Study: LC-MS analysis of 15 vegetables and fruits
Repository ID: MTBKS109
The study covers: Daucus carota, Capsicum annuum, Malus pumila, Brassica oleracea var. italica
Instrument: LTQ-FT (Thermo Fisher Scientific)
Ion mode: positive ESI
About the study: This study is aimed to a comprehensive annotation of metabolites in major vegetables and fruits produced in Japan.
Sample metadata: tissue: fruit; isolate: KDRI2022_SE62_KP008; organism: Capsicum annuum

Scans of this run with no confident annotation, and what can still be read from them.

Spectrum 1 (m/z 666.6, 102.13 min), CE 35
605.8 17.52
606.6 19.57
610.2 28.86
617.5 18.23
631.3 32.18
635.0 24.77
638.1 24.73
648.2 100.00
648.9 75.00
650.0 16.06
Best ion formula, uncertain: C41H80NO5+. The call may need more than this one scan.

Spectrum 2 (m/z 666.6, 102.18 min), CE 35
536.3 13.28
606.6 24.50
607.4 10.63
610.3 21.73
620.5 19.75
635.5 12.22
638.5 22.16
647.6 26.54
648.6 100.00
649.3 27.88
Best ion formula, uncertain: C41H80NO5+. The call may need more than this one scan.

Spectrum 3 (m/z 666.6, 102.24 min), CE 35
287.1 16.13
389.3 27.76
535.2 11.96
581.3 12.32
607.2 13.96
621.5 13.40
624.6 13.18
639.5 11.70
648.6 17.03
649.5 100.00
Best ion formula, uncertain: C41H80NO5+. The call may need more than this one scan.

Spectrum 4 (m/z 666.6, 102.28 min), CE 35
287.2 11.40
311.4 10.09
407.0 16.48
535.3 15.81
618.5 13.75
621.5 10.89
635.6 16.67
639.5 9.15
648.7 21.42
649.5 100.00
Best ion formula, uncertain: C41H80NO5+. The call may need more than this one scan.

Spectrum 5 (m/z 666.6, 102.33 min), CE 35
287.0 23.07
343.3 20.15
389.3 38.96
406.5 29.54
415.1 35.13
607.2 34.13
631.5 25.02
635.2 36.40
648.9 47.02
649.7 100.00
Best ion formula, uncertain: C41H80NO5+. The call may need more than this one scan.

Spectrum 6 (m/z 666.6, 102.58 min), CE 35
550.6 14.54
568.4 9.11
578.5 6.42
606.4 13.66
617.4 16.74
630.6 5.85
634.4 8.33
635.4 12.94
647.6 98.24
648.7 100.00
Best ion formula, uncertain: C41H80NO5+. The call may need more than this one scan.

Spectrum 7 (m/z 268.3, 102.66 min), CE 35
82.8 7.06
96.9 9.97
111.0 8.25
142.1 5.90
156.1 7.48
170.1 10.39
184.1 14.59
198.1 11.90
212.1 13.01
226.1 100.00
Best ion formula, uncertain: C17H34NO+. The call may need more than this one scan.

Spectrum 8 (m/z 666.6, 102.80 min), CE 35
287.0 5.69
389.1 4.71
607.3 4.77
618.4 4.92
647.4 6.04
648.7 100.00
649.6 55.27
Best ion formula, uncertain: C41H80NO5+. The call may need more than this one scan.

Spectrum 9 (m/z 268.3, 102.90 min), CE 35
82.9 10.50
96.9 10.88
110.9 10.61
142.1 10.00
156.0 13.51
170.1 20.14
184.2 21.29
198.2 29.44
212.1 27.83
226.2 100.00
Best ion formula, uncertain: C17H34NO+. The call may need more than this one scan.

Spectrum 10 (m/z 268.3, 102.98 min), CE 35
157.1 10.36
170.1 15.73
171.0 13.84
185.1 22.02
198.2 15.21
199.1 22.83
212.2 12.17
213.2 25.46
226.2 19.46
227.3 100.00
Best ion formula, uncertain: C17H34NO+. The call may need more than this one scan.

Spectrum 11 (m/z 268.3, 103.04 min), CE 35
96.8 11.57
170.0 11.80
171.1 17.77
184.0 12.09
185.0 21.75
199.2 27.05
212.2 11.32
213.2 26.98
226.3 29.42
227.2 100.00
Best ion formula, uncertain: C17H34NO+. The call may need more than this one scan.

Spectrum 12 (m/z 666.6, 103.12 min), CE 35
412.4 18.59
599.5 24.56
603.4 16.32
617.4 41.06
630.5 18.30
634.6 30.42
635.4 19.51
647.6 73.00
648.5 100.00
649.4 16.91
Best ion formula, uncertain: C41H80NO5+. The call may need more than this one scan.

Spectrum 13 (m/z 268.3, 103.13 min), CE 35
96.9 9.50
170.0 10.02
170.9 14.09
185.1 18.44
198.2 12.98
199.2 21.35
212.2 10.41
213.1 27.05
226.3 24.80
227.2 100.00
Best ion formula, uncertain: C17H34NO+. The call may need more than this one scan.

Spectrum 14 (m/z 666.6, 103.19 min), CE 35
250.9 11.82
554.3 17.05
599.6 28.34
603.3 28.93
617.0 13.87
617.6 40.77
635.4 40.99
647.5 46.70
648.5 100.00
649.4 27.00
Best ion formula, uncertain: C41H80NO5+. The call may need more than this one scan.

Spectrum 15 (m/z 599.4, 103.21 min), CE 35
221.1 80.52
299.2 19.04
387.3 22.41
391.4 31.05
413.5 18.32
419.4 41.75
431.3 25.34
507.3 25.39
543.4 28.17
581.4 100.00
Best ion formula, uncertain: C40H55O4+. The call may need more than this one scan.

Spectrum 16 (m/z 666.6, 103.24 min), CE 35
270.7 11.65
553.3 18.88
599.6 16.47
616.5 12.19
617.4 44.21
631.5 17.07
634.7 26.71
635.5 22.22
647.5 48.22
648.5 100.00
Best ion formula, uncertain: C41H80NO5+. The call may need more than this one scan.

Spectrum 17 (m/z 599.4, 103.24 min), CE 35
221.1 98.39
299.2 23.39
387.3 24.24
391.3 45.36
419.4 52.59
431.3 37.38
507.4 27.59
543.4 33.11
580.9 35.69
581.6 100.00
Best ion formula, uncertain: C40H55O4+. The call may need more than this one scan.

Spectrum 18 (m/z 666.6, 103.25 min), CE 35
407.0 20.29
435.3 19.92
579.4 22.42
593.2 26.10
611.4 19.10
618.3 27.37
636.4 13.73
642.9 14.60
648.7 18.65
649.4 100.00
Best ion formula, uncertain: C41H80NO5+. The call may need more than this one scan.

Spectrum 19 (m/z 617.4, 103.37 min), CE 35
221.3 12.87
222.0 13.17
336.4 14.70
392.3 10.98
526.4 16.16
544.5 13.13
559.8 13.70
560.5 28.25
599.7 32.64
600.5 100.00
Best ion formula, uncertain: C40H57O5+. The call may need more than this one scan.

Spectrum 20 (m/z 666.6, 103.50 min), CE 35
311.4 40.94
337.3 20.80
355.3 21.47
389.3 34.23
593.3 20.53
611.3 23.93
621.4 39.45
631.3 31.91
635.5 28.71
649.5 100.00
Best ion formula, uncertain: C41H80NO5+. The call may need more than this one scan.

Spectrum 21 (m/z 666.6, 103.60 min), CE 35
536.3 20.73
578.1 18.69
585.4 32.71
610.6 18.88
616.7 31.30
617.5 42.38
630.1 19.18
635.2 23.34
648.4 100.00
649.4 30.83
Best ion formula, uncertain: C41H80NO5+. The call may need more than this one scan.

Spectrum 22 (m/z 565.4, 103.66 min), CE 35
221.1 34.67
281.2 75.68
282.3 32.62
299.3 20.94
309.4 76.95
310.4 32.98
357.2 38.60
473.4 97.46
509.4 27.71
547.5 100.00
Best ion formula, uncertain: C40H53O2+. The call may need more than this one scan.

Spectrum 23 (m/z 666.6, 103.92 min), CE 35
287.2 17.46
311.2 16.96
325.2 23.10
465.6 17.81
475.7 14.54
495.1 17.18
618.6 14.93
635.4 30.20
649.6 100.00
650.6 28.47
Best ion formula, uncertain: C41H80NO5+. The call may need more than this one scan.

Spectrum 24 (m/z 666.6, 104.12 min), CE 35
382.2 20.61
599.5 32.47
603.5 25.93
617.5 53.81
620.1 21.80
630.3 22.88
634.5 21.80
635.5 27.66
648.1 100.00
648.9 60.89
Best ion formula, uncertain: C41H80NO5+. The call may need more than this one scan.

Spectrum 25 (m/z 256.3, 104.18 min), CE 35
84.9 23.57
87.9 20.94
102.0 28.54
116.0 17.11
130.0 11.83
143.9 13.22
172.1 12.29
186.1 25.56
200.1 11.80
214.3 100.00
Best ion formula, uncertain: C16H34NO+. The call may need more than this one scan.

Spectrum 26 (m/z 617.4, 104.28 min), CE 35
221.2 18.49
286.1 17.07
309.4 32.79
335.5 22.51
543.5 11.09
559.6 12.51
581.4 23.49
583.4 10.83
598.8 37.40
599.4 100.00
Best ion formula, uncertain: C40H57O5+. The call may need more than this one scan.

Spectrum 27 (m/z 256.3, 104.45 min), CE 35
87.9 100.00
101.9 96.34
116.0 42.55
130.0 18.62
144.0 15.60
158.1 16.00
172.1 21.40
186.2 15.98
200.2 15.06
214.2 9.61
Best ion formula, uncertain: C16H34NO+. The call may need more than this one scan.

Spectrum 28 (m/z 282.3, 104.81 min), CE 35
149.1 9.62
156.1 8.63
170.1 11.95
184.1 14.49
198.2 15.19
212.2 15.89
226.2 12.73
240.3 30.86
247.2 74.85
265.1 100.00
Best ion formula, uncertain: C18H36NO+. The call may need more than this one scan.

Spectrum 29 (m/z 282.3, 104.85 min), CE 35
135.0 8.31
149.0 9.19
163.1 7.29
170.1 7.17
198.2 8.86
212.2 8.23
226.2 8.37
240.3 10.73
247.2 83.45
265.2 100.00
Best ion formula, uncertain: C18H36NO+. The call may need more than this one scan.

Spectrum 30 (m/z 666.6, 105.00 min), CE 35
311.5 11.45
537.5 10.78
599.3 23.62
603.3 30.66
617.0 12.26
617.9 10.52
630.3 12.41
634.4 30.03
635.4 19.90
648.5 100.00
Best ion formula, uncertain: C41H80NO5+. The call may need more than this one scan.
